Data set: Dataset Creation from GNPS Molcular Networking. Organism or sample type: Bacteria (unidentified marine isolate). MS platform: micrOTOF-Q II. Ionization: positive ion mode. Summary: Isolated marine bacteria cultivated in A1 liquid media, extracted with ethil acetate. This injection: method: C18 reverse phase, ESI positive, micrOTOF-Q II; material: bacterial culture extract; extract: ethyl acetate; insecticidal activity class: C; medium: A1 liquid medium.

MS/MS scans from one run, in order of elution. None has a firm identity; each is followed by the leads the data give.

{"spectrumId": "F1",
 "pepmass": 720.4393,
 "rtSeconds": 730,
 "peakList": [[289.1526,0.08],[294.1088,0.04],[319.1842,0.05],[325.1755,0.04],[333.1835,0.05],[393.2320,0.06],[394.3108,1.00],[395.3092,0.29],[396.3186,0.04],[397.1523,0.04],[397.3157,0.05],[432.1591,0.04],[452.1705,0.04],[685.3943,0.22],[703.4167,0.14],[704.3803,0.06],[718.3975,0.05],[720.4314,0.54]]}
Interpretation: Mass differences fit H2O + NH3 to 685.3943. Ranked ion formulas (unconfirmed): C36H63N3NaO10+ (score 0.20, explains 89%); C36H67NO11P+ (score 0.13, explains 89%). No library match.

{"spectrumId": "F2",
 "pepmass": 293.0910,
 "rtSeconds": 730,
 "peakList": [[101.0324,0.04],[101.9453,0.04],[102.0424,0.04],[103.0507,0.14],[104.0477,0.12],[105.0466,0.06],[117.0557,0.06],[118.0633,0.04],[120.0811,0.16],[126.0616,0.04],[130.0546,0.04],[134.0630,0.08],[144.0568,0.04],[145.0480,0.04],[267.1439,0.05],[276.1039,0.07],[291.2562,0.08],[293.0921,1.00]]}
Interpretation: Mass differences fit C6H8O6 to 117.0557. Small ions: 101.0324 C3H5N2O2+. No confident formula. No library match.

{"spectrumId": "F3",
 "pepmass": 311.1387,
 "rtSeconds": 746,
 "peakList": [[91.0496,0.09,"C2H7N2O2+"],[106.0663,0.06,"C7H8N+"],[115.0567,0.06],[117.0664,0.09,"C4H9N2O2+"],[129.0654,0.06,"C5H9N2O2+"],[130.0666,0.06],[131.0575,0.08],[132.0754,0.08],[157.0943,0.08],[268.1017,0.08],[275.1186,1.00,"C18H15N2O+ (loss of 2 H2O)"],[276.1167,0.21],[277.1125,0.06],[278.1170,0.34],[279.1201,0.06],[293.1285,0.37,"C18H17N2O2+ (loss of H2O)"],[294.1400,0.13],[311.1400,1.00,"C18H19N2O3+ precursor"]]}
Interpretation: Ion C18H19N2O3+, likely [M+H]+ of C18H18N2O3; structure open. (p = 0.84)

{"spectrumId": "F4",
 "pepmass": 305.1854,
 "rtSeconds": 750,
 "peakList": [[91.0466,0.06],[93.0671,0.04],[103.0469,0.06],[104.0424,0.09],[118.0690,0.04],[119.0628,0.05],[129.0629,0.04],[145.0779,0.09],[155.0770,0.04],[269.1651,0.34,"C17H21N2O+ (loss of 2 H2O)"],[270.1691,0.04],[272.1667,0.08],[276.1076,0.08],[287.1725,1.00,"C17H23N2O2+ (loss of H2O)"],[288.1759,0.18],[288.2832,0.04],[289.1477,0.05],[305.1865,0.50,"C17H25N2O3+ precursor"]]}
Interpretation: Best ion formula, uncertain: C17H25N2O3+. (p = 0.53)

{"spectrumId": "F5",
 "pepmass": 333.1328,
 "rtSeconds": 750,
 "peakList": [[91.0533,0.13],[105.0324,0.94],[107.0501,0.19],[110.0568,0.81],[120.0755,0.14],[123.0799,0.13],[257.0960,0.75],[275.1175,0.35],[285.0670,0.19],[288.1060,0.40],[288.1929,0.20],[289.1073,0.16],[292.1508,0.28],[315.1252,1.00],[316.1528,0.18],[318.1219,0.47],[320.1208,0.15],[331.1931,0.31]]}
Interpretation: Ranked ion formulas (unconfirmed): C19H17N4O2+ (score 0.13, explains 66%). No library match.

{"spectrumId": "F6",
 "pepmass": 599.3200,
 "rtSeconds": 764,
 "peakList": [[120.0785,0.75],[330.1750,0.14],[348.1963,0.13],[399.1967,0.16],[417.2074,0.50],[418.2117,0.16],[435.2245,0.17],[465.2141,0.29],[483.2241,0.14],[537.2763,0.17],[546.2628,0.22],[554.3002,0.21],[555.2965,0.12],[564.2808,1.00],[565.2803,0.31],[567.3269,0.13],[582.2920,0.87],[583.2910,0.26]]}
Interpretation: Mass differences fit NH3 to 582.2920, H2O + NH3 to 564.2808, CH3NO to 554.3002. Ranked ion formulas (unconfirmed): C35H43N4O5+ (score 0.17, explains 100%); C29H47N2O11+ (score 0.09, explains 100%); C33H44N4NaO5+ (score 0.08, explains 100%). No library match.

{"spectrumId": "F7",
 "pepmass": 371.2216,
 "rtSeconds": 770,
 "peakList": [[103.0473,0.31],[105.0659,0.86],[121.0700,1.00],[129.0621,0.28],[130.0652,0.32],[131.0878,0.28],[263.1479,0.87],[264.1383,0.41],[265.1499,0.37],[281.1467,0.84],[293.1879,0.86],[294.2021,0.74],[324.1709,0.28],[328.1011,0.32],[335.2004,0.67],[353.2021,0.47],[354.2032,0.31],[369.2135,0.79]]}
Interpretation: Mass differences fit 2 H2O to 335.2004. No confident formula. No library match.

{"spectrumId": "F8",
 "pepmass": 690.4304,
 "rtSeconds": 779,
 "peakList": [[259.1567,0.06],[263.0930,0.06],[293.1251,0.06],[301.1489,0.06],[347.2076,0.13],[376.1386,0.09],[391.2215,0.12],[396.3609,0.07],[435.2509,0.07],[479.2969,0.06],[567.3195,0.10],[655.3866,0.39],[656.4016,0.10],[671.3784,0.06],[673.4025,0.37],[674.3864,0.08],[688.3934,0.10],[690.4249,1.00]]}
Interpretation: Mass differences fit NH3 to 673.4025, H2O + NH3 to 655.3866. Ranked ion formulas (unconfirmed): C37H60N3O9+ (score 0.16, explains 86%); C35H61N3NaO9+ (score 0.09, explains 86%). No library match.
